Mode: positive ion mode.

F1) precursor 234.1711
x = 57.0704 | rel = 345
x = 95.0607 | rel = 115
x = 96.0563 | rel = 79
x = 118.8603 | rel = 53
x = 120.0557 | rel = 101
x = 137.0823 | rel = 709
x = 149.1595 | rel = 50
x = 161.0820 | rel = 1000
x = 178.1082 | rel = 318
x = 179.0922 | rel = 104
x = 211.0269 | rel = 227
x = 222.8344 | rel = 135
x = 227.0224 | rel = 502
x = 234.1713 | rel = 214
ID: C12H20N5+; most likely C12H19N5 as [M+H]+. No structure assigned. tR 0.2 min.
Assigned peaks: 57.0704 C4H9+; 95.0607 C5H7N2+; 96.0563 C4H6N3+; 120.0557 C6H6N3+; 137.0823 C6H9N4+; 161.0820 C8H9N4+; 178.1082 C8H12N5+; 234.1713 C12H20N5+ (precursor)

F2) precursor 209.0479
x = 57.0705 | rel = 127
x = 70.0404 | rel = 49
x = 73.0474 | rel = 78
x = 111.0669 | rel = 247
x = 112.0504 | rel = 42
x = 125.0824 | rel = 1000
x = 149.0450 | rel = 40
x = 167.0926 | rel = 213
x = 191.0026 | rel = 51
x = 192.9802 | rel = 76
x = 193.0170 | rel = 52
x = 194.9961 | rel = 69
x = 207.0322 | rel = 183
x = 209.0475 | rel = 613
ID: Likely siloxane background ion. This scan alone may not settle the call. tR 0.1 min.

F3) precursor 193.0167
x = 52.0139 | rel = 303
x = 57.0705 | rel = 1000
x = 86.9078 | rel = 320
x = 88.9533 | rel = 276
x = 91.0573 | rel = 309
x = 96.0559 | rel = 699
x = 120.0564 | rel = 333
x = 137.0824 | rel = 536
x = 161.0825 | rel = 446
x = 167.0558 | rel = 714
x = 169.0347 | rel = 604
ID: Probably not a sample metabolite as such: magnesium adduct ion, MgC8H9O2S+. This scan alone may not settle the call. tR 0.1 min.

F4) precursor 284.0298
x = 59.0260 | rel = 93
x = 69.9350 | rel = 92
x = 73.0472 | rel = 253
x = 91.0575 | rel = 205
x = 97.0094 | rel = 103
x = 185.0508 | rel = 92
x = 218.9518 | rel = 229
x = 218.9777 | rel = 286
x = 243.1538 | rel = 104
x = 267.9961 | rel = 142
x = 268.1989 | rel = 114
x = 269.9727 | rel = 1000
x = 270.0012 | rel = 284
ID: Likely inorganic or metal-containing ion. This scan alone may not settle the call. tR 0.1 min.

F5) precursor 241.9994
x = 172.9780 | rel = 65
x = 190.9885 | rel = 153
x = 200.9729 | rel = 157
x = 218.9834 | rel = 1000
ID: Likely inorganic or metal-containing ion. tR 0.5 min.

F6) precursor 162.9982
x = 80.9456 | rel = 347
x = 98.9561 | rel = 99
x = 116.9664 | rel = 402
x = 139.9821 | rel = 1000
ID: Likely inorganic or metal-containing ion. tR 0.3 min.

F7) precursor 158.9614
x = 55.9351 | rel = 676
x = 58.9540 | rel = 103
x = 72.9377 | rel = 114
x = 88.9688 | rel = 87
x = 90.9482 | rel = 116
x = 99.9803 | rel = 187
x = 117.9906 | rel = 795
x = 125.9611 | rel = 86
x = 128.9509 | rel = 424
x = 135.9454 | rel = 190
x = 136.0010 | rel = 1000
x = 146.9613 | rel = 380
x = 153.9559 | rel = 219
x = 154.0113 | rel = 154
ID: Likely inorganic or metal-containing ion. tR 0.5 min.

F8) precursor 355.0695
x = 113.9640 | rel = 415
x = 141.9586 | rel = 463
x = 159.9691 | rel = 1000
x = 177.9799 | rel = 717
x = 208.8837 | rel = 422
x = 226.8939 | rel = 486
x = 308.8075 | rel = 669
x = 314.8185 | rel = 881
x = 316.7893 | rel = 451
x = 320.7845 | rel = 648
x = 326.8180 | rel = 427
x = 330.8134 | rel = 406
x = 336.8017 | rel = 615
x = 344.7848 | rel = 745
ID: Likely inorganic or metal-containing ion. tR 0.3 min.

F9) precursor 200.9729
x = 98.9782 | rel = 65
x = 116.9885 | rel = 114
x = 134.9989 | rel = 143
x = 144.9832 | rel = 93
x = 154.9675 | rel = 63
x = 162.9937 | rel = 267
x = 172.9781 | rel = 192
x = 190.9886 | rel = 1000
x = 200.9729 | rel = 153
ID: Probably not a sample metabolite as such: calcium adduct ion, CaC8H3NO3+. tR 0.5 min.

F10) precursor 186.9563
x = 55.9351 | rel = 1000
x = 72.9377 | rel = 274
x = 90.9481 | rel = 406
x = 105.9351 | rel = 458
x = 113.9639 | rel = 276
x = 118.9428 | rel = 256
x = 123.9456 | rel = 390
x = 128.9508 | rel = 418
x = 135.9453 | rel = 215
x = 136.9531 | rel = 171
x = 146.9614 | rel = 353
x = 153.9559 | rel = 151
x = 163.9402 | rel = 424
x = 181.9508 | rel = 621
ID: Likely inorganic or metal-containing ion. tR 0.3 min.

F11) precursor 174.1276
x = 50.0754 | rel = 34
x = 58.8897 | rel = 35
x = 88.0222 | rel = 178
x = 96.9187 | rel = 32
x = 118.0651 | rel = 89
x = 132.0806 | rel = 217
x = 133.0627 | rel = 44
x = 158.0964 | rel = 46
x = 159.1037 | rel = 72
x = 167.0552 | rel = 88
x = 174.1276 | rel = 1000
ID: Ion formula C12H16N+; adduct and structure open. This scan alone may not settle the call. tR 0.1 min.

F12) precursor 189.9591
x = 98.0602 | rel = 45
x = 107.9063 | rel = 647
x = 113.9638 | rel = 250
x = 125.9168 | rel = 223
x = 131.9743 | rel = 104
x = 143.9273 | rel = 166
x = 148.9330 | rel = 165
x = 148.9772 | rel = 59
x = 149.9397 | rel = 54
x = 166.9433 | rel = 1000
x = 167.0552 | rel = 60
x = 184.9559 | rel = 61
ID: Likely inorganic or metal-containing ion. tR 0.4 min.

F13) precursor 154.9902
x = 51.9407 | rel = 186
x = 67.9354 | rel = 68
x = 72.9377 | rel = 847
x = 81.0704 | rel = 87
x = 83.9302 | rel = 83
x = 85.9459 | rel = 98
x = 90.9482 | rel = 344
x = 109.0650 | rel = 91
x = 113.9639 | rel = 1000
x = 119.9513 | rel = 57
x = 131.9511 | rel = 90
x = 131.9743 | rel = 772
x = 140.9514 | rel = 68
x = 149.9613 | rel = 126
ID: Likely inorganic or metal-containing ion. tR 0.4 min.

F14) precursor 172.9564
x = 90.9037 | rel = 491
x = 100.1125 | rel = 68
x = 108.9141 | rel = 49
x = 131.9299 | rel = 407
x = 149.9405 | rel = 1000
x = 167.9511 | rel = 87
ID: Likely inorganic or metal-containing ion. tR 0.3 min.

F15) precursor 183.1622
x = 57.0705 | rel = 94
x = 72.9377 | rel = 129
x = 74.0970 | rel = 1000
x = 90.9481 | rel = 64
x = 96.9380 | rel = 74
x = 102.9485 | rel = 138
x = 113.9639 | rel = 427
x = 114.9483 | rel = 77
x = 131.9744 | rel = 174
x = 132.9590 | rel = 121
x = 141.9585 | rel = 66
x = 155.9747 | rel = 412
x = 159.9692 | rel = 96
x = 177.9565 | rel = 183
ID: Fragments with one fitting formula: 74.0970 C4H12N+. tR 0.3 min.

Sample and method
Source given for the study: environmental samples
MS platform: Q Exactive
Preparation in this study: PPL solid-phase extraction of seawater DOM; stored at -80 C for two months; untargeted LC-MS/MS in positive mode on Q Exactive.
Setting: CTD cast seawater
Method: LC-MS/MS positive mode, Q Exactive
Material: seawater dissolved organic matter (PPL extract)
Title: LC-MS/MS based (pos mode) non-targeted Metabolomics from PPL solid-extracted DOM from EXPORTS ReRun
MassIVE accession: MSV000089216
